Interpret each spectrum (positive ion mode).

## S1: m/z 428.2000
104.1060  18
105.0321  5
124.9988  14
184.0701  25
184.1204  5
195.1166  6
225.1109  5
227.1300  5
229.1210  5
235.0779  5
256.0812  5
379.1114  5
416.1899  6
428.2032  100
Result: Tentatively the lipid LPC 9:1;O2 (C17H34NO9P, [M+H]+). This scan alone may not settle the call. Retention time: 2.6 min.
Peak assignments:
104.1060 C5H14NO+
105.0321 C7H5O+
124.9988 C2H6O4P+
195.1166 C15H15+
225.1109 C12H17O4+
428.2032 C17H35NO9P+ (precursor)

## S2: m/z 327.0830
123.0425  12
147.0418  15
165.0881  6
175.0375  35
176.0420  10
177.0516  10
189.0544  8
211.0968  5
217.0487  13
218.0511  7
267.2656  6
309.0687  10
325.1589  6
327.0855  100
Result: Ion formula probably C18H15O6+. This scan alone may not settle the call. Retention time: 2.6 min.
Peak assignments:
123.0425 C7H7O2+
147.0418 C9H7O2+
175.0375 C10H7O3+
177.0516 C10H9O3+
189.0544 C11H9O3+
217.0487 C12H9O4+
327.0855 C18H15O6+ (precursor)

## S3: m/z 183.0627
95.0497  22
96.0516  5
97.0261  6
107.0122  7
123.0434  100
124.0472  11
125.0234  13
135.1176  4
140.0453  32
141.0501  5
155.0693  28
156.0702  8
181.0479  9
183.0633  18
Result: Ion formula probably C9H11O4+. Retention time: 2.6 min.
Ranked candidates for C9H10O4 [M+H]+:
Syringaldehyde, COc1cc(C=O)cc(OC)c1O (26%)
none of these (74%)
Peak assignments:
95.0497 C6H7O+ (loss of C3H4O3)
97.0261 C5H5O2+ (loss of C4H6O2)
123.0434 C7H7O2+ (loss of C2H4O2)
125.0234 C6H5O3+ (loss of C3H6O)
155.0693 C8H11O3+ (loss of CO)
183.0633 C9H11O4+ (precursor)

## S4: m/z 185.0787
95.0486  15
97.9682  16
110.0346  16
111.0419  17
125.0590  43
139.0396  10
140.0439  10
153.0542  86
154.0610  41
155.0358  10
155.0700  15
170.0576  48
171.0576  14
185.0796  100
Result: Ion C9H13O4+, likely [M+H]+ of C9H12O4; structure open. This scan alone may not settle the call. Retention time: 2.6 min.
Ranked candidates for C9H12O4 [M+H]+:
3,4,5-Trimethoxyphenol, COc1cc(O)cc(OC)c1OC (32%)
2,4,5-trimethoxyphenol, COc1cc(OC)c(OC)cc1O (5%)
none of these (63%)
Peak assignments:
95.0486 C6H7O+ (loss of C3H6O3)
111.0419 C6H7O2+ (loss of C3H6O2)
125.0590 C7H9O2+ (loss of C2H4O2)
139.0396 C7H7O3+ (loss of C2H6O)
153.0542 C8H9O3+ (loss of CH4O)
155.0700 C8H11O3+ (loss of CH2O)
185.0796 C9H13O4+ (precursor)

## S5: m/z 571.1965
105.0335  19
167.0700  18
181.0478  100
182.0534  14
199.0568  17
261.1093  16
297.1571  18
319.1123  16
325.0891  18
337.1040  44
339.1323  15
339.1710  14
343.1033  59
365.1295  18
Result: Ion C26H35O14+, likely [M+H]+ of C26H34O14; structure open. This scan alone may not settle the call. Retention time: 2.6 min.
Peak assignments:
105.0335 C7H5O+
167.0700 C9H11O3+
181.0478 C9H9O4+
199.0568 C9H11O5+
261.1093 C15H17O4+
319.1123 C17H19O6+
325.0891 C15H17O8+
339.1710 C25H23O+
343.1033 C15H19O9+
365.1295 C11H25O13+

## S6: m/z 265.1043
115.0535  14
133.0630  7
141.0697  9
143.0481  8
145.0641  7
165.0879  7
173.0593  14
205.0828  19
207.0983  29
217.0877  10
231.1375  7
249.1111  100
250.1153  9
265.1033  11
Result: Ion formula probably C14H17O5+. This scan alone may not settle the call. Retention time: 2.6 min.

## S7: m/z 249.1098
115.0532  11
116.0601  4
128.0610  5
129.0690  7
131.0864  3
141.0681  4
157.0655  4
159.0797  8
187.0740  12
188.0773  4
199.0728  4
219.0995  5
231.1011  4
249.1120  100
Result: Ion formula probably C14H17O4+. May be an in-source fragment. Retention time: 2.7 min.
Peak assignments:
115.0532 C9H7+
129.0690 C10H9+
131.0864 C10H11+
141.0681 C11H9+
157.0655 C11H9O+ (loss of C3H8O3)
159.0797 C11H11O+ (loss of C3H6O3)
187.0740 C12H11O2+ (loss of C2H6O2)
199.0728 C13H11O2+ (loss of CH6O2)
219.0995 C13H15O3+ (loss of CH2O)
231.1011 C14H15O3+ (loss of H2O)
249.1120 C14H17O4+ (precursor)

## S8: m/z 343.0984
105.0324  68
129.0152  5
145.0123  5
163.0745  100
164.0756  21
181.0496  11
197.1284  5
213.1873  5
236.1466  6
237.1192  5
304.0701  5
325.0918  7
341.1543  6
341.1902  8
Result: Ion C15H19O9+, likely [M+H-H2O]+ of C15H20O10; structure open. This scan alone may not settle the call. Retention time: 2.7 min.
Ranked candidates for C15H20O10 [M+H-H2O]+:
COc1cc(C(=O)OCC2OC(O)C(O)C(O)C2O)cc(OC)c1O (24%)
Benzoic acid + 1O, 2MeO, O-Hex, COc1cc(C(=O)OC2OC(CO)C(O)C(O)C2O)cc(OC)c1O (7%)
COc1cc(C(=O)OC2C(O)OC(CO)C(O)C2O)cc(OC)c1O (4%)
COc1cc(C(=O)OC2C(O)C(O)OC(CO)C2O)cc(OC)c1O (in silico) (3%)
none of these (62%)
Peak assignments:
105.0324 C7H5O+
145.0123 C5H5O5+
163.0745 C10H11O2+
181.0496 C9H9O4+
325.0918 C15H17O8+ (loss of H2O)

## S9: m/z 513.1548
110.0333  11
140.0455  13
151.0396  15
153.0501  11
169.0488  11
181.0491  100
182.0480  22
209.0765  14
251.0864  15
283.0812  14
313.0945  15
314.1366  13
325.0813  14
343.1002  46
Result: Ion formula probably C23H29O13+. This scan alone may not settle the call. Retention time: 2.7 min.
Ranked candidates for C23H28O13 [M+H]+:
COc1cc(C(=O)OCC2OC(Oc3cc(O)c(OC)c(OC)c3)C(O)C(O)C2O)cc(OC)c1O (14%)
COc1cc(O)cc(OC)c1OC1OC(COC(=O)c2c(OC)cc(O)cc2OC)C(O)C(O)C1O (9%)
COc1cc(C(=O)OCC2OC(Oc3c(OC)cc(O)cc3OC)C(O)C(O)C2O)cc(OC)c1O (4%)
none of these (73%)
Peak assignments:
151.0396 C8H7O3+
169.0488 C8H9O4+
181.0491 C9H9O4+
251.0864 C20H11+
283.0812 C13H15O7+
343.1002 C15H19O9+

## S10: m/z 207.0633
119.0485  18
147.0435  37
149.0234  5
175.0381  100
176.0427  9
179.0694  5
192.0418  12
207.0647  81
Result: Likely Sinapic acid, COc1cc(C=CC(=O)O)cc(OC)c1O (C11H12O5, [M+H-H2O]+). Class: Cinnamic acids and derivatives. Retention time: 2.8 min.
Ranked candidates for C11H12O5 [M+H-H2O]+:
Sinapic acid, COc1cc(C=CC(=O)O)cc(OC)c1O (81%)
none of these (19%)
Peak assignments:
119.0485 C8H7O+ (loss of C3H4O3)
147.0435 C9H7O2+ coumaroyl acylium
149.0234 C8H5O3+ (loss of C3H6O)
175.0381 C10H7O3+ (loss of CH4O)
179.0694 C10H11O3+ (loss of CO)
207.0647 C11H11O4+ (precursor)

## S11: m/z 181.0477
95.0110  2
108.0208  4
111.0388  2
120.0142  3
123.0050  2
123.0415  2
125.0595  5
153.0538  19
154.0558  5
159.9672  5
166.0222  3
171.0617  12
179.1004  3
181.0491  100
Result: Ion formula probably C9H9O4+. Retention time: 2.8 min.

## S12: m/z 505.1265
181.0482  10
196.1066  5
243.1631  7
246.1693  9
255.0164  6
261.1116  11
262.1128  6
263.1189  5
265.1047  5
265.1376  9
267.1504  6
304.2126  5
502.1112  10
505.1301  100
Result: Ion formula probably C22H26NaO12+. This ion alone may not settle the call. Retention time: 2.8 min.

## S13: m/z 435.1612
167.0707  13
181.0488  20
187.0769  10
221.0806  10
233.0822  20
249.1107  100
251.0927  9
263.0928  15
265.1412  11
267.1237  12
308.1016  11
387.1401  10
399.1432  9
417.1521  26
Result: Ion formula probably C22H27O9+. Retention time: 2.8 min.
Ranked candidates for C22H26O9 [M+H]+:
Ciwujiatone, COc1cc(C(=O)C2COC(c3cc(OC)c(O)c(OC)c3)C2CO)cc(OC)c1O (38%)
none of these (62%)
Peak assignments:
167.0707 C9H11O3+
181.0488 C9H9O4+
221.0806 C12H13O4+
233.0822 C13H13O4+
249.1107 C14H17O4+
251.0927 C13H15O5+
263.0928 C14H15O5+
265.1412 C15H21O4+
267.1237 C14H19O5+
387.1401 C21H23O7+ (loss of CH4O2)
399.1432 C22H23O7+ (loss of 2 H2O)
417.1521 C22H25O8+ (loss of H2O)

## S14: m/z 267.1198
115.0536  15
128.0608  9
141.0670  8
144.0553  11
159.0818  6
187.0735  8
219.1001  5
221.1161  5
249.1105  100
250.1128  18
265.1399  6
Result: Ion formula probably C14H19O5+. This scan alone may not settle the call. Retention time: 2.8 min.
Peak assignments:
115.0536 C9H7+
187.0735 C12H11O2+ (loss of C2H8O3)
219.1001 C13H15O3+ (loss of CH4O2)
221.1161 C13H17O3+ (loss of CH2O2)
249.1105 C14H17O4+ (loss of H2O)

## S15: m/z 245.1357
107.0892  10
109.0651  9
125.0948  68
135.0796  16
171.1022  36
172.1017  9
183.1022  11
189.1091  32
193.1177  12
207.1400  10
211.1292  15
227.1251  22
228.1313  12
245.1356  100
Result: Ion formula probably C12H21O5+. This scan alone may not settle the call. Retention time: 2.8 min.
Peak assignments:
109.0651 C7H9O+
125.0948 C8H13O+
135.0796 C9H11O+
171.1022 C9H15O3+ (loss of C3H6O2)
183.1022 C10H15O3+ (loss of C2H6O2)
189.1091 C9H17O4+ (loss of C3H4O)
227.1251 C12H19O4+ (loss of H2O)
245.1356 C12H21O5+ (precursor)

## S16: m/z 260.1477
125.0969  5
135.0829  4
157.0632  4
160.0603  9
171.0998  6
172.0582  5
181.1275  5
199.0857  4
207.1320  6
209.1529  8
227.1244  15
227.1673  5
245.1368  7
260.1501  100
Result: Ion formula probably C13H18N5O+. This scan alone may not settle the call. Retention time: 2.9 min.

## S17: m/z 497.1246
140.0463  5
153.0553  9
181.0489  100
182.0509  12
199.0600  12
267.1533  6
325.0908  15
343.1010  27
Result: Ion C22H25O13+, likely [M+H]+ of C22H24O13; structure open. Retention time: 2.9 min.
Ranked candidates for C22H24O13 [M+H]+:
COc1cc(C(=O)OCC2OC(Oc3ccc(O)c(C(=O)O)c3)C(O)C(O)C2O)cc(OC)c1O (24%)
none of these (76%)
Peak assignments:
153.0553 C8H9O3+
181.0489 C9H9O4+
199.0600 C9H11O5+
325.0908 C15H17O8+
343.1010 C15H19O9+

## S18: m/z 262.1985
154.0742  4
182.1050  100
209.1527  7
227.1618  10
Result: Ion formula probably C13H28NO4+. This scan alone may not settle the call. Much of the strong signal is not assigned to this ion. Retention time: 2.9 min.

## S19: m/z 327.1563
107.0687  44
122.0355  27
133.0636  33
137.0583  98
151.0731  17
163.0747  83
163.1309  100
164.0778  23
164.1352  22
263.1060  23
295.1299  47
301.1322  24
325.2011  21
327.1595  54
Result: Ion formula probably C20H23O4+. Retention time: 2.9 min.
Ranked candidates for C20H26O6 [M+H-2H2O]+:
Secoisolariciresinol, COc1cc(CC(CO)C(CO)Cc2ccc(O)c(OC)c2)ccc1O (26%)
none of these (74%)
Peak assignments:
107.0687 C4H11O3+
133.0636 C9H9O+
137.0583 C8H9O2+
151.0731 C9H11O2+
163.0747 C10H11O2+
263.1060 C18H15O2+ (loss of C2H8O2)
295.1299 C19H19O3+ (loss of CH4O)
327.1595 C20H23O4+ (precursor)

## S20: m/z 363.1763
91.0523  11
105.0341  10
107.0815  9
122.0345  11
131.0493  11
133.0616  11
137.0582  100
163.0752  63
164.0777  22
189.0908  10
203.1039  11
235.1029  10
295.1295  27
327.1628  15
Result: Tentatively Secoisolariciresinol, COc1cc(CC(CO)C(CO)Cc2ccc(O)c(OC)c2)ccc1O or a related isomer (C20H26O6, [M+H]+). Retention time: 2.9 min.
Ranked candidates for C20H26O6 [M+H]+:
Secoisolariciresinol, COc1cc(CC(CO)C(CO)Cc2ccc(O)c(OC)c2)ccc1O (26%)
Ligraminol E, COc1cc(CC(CO)Oc2ccc(CCCO)cc2OC)ccc1O (3%)
none of these (71%)
Peak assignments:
91.0523 C7H7+
105.0341 C7H5O+
131.0493 C9H7O+
137.0582 C8H9O2+
163.0752 C10H11O2+
189.0908 C12H13O2+
203.1039 C13H15O2+
295.1295 C19H19O3+ (loss of CH8O3)

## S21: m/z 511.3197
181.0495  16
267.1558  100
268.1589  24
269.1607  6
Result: The ion is C26H48NaO8+. This scan alone may not settle the call. Retention time: 2.9 min.
Peak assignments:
181.0495 C9H9O4+

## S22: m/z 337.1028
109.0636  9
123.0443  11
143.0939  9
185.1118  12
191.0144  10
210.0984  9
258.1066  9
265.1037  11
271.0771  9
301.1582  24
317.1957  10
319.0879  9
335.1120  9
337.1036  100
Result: Ion formula probably C18H18NaO5+. This ion alone may not settle the call. Retention time: 3.0 min.

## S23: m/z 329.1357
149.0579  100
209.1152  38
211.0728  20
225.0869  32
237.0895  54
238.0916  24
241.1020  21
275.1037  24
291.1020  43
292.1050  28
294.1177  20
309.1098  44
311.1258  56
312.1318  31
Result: Ion C19H21O5+, likely [M+H]+ of C19H20O5; structure open. This scan alone may not settle the call. Retention time: 3.0 min.
Ranked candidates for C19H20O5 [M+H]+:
O=C1CCc2ccc(O)c(c2)-c2cc(ccc2O)CC(O)C(O)C1 (28%)
Casuarinondiol, O=C1CCC(O)Cc2ccc(O)c(c2)-c2cc(ccc2O)CC1O (4%)
none of these (68%)
Peak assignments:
149.0579 C9H9O2+
209.1152 C12H17O3+
211.0728 C14H11O2+
237.0895 C16H13O2+ (loss of C3H8O3)
275.1037 C19H15O2+ (loss of 3 H2O)
311.1258 C19H19O4+ (loss of H2O)

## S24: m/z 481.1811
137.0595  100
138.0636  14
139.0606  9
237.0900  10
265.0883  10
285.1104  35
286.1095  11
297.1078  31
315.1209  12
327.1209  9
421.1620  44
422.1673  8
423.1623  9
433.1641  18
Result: Ion formula probably C27H29O8+. This scan alone may not settle the call. Retention time: 3.0 min.
Peak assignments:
137.0595 C8H9O2+
139.0606 C4H11O5+
237.0900 C16H13O2+
265.0883 C10H17O8+
285.1104 C17H17O4+
297.1078 C18H17O4+
315.1209 C18H19O5+
327.1209 C19H19O5+
421.1620 C25H25O6+ (loss of C2H4O2)
433.1641 C26H25O6+ (loss of CH4O2)

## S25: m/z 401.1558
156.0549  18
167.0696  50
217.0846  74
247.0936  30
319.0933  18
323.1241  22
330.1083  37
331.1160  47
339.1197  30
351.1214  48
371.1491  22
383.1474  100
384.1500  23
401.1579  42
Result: Ion formula probably C22H25O7+. This scan alone may not settle the call. Retention time: 3.0 min.
Ranked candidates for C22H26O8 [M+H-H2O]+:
syringaresinol, COc1cc(C2OCC3C(c4cc(OC)c(O)c(OC)c4)OCC23)cc(OC)c1O (41%)
none of these (59%)
Peak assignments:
167.0696 C9H11O3+
217.0846 C13H13O3+
247.0936 C14H15O4+
319.0933 C20H15O4+ (loss of C2H10O3)
323.1241 C20H19O4+ (loss of C2H6O3)
331.1160 C18H19O6+ (loss of C4H6O)
339.1197 C20H19O5+ (loss of C2H6O2)
351.1214 C21H19O5+ (loss of CH6O2)
371.1491 C21H23O6+ (loss of CH2O)
383.1474 C22H23O6+ (loss of H2O)
401.1579 C22H25O7+ (precursor)

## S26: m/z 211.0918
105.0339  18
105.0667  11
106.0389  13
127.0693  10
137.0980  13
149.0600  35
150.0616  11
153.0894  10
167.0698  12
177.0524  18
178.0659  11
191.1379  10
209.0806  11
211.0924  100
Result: Ion formula probably C9H16NaO4+. This ion alone may not settle the call. Retention time: 3.0 min.

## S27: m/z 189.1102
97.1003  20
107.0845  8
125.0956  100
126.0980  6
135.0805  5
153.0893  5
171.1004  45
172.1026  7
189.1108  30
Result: Ion C9H17O4+, likely [M+H]+ of C9H16O4; structure open. Retention time: 3.0 min.
Peak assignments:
97.1003 C7H13+ (loss of C2H4O4)
107.0845 C8H11+ (loss of CH6O4)
125.0956 C8H13O+ (loss of CH2O2 + H2O)
135.0805 C9H11O+ (loss of 3 H2O)
153.0893 C9H13O2+ (loss of 2 H2O)
171.1004 C9H15O3+ (loss of H2O)
189.1108 C9H17O4+ (precursor)

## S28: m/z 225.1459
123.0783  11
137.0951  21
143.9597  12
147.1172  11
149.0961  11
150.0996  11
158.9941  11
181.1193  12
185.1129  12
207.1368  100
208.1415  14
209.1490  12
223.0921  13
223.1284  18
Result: Ion C13H21O3+, likely [M+H]+ of C13H20O3; structure open. This scan alone may not settle the call. Retention time: 3.1 min.
Peak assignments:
123.0783 C8H11O+
137.0951 C9H13O+ (loss of C4H8O2)
147.1172 C11H15+ (loss of C2H6O3)
149.0961 C10H13O+ (loss of C3H8O2)
181.1193 C11H17O2+ (loss of C2H4O)
207.1368 C13H19O2+ (loss of H2O)

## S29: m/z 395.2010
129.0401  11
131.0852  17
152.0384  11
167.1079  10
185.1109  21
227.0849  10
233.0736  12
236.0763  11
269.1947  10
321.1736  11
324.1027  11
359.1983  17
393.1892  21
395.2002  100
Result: Ion formula probably C19H32NaO7+. This ion alone may not settle the call. Retention time: 3.1 min.

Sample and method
Sample origin: Homo sapiens
MS platform: maXis
Preparation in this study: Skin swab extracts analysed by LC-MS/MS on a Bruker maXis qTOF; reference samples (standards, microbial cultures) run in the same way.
Run details: material: skin swab
Dataset: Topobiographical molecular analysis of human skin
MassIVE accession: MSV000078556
